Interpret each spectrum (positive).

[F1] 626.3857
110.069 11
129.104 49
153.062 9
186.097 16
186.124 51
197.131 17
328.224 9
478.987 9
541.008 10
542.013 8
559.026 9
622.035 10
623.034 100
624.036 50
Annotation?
Ion C29H52N7O8+, likely [M+H]+ of C29H51N7O8; structure open. Some main peaks are unassigned, so the spectrum may be mixed. RT = 200 s

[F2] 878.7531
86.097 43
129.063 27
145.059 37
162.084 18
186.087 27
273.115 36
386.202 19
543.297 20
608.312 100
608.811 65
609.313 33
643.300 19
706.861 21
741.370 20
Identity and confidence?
Fragments with one fitting formula: 145.059 C5H9N2O3+, 86.097 C5H12N+. Often a marker: 86.097 (leucine or isoleucine immonium); isomers are possible. Formula: undetermined. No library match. RT = 250 s

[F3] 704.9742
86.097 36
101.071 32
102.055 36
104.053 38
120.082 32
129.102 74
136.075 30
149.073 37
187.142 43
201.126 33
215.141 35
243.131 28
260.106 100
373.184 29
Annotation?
Fragments with one fitting formula: 102.055 C4H8NO2+, 101.071 C4H9N2O+, 86.097 C5H12N+. Often a marker: 86.097 (leucine or isoleucine immonium); isomers are possible. Formula: undetermined. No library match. RT = 264 s

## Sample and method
Sample origin: Mus musculus
MS platform: maXis
Preparation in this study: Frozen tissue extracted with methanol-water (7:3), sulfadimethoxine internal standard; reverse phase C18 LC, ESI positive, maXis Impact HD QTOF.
Study design: Antibiotic-treated mice were gavaged with individual bile acids (glycocholic, taurocholic, tyrosocholic, or a phenylalanocholic/leucocholic/tyrosocholic mix) or vehicle. Tissues and blood from many body sites were profiled by LC-MS to map bile acid distribution.
Health: healthy
Treatment: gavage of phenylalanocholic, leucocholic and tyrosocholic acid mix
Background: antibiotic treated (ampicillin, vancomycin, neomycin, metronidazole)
Extract: methanol-water (7:3)
Method: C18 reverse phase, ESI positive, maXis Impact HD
Material: liver
Data set: Antibiotic Mice All Tissue
